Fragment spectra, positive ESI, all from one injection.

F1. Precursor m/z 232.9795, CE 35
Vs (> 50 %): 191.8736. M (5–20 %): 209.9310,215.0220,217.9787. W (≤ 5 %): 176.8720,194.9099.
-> Reads as inorganic or metal-containing ion. Elutes at 937 s.

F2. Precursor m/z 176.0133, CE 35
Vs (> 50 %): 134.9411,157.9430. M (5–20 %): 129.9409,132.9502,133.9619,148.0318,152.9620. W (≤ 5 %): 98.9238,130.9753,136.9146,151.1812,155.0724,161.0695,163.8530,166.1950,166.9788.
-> Reads as inorganic or metal-containing ion. Elutes at 1024 s.

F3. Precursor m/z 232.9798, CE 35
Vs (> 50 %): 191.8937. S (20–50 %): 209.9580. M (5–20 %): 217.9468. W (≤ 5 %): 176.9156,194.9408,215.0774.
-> Reads as inorganic or metal-containing ion. Elutes at 988 s.

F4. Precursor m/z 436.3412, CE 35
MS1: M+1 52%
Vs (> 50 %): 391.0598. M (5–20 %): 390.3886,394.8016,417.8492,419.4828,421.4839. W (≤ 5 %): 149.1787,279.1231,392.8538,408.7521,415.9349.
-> Tentative composition C26H46NO4+. This scan alone may not settle the call. Much of the strong signal is not assigned to this ion. Elutes at 927 s.

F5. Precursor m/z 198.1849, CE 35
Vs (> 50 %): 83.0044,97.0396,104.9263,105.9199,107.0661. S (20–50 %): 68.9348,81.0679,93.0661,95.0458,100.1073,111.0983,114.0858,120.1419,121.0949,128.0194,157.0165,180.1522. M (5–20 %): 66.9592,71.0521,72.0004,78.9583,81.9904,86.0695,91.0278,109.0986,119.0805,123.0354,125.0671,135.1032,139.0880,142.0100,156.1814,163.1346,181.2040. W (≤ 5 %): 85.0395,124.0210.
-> Tentative composition C12H24NO+. The call may need more than this one scan. Much of the strong signal is not assigned to this ion. Elutes at 922 s.

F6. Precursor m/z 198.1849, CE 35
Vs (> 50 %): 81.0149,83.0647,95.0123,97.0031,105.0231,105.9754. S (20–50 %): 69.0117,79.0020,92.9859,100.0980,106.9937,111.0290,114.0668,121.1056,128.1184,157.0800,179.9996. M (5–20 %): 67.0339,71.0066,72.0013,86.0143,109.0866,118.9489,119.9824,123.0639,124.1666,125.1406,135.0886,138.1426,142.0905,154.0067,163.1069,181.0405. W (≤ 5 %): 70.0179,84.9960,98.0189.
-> Tentative composition C12H24NO+. Much of the strong signal is not assigned to this ion. Elutes at 1105 s.

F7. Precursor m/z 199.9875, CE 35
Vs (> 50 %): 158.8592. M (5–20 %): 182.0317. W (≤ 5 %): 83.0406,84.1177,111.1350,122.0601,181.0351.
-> Reads as inorganic or metal-containing ion. The spectrum may be mixed. Elutes at 1077 s.

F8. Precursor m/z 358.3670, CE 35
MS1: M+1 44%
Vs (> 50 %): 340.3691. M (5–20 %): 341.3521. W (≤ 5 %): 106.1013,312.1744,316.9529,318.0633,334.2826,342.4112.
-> The ion is C22H48NO2+. This scan alone may not settle the call. Much of the strong signal is not assigned to this ion. Elutes at 1040 s.

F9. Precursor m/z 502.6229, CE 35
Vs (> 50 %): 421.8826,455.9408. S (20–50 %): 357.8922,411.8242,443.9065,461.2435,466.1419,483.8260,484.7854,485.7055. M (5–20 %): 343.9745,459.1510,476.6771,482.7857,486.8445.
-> Reads as inorganic or metal-containing ion. The spectrum may be mixed. Elutes at 969 s.

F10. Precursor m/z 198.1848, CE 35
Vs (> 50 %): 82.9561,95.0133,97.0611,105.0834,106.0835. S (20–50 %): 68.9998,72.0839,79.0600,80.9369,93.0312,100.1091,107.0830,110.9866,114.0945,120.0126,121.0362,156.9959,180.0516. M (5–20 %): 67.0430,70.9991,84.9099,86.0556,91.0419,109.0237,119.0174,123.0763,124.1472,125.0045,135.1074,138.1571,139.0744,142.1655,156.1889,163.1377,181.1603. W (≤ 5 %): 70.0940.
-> Tentative composition C12H24NO+. Much of the strong signal is not assigned to this ion. Elutes at 951 s.

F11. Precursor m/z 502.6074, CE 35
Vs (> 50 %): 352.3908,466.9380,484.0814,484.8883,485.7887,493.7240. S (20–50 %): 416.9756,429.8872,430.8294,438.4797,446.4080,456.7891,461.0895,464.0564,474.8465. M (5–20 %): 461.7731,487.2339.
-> Reads as inorganic or metal-containing ion. The spectrum may be mixed. Elutes at 972 s.

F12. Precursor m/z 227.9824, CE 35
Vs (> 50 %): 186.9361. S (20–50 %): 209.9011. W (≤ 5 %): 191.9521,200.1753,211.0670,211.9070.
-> Reads as inorganic or metal-containing ion. Elutes at 1087 s.

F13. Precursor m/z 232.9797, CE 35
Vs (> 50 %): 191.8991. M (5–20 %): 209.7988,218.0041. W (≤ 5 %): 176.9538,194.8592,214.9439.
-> Reads as inorganic or metal-containing ion. Elutes at 1011 s.

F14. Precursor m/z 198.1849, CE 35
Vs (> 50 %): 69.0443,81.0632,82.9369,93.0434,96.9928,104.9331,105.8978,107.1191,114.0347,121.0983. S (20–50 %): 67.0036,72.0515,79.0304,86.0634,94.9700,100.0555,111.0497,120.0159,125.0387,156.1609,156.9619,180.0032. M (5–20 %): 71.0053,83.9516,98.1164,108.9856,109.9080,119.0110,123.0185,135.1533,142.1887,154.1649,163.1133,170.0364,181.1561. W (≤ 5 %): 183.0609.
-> Tentative composition C12H24NO+. Much of the strong signal is not assigned to this ion. Elutes at 1053 s.

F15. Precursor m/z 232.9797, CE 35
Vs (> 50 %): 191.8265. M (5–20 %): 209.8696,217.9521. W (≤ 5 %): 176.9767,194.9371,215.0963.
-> Reads as inorganic or metal-containing ion. This scan alone may not settle the call. Elutes at 1119 s.

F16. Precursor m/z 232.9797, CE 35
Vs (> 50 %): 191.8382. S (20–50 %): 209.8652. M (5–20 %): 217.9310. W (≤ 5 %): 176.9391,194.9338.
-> Reads as inorganic or metal-containing ion. This scan alone may not settle the call. Elutes at 1042 s.

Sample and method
MS platform: LTQ-FT (Thermo Fisher Scientific)
Sample: blank or medium control
Data set: LC-MS analysis of parsley
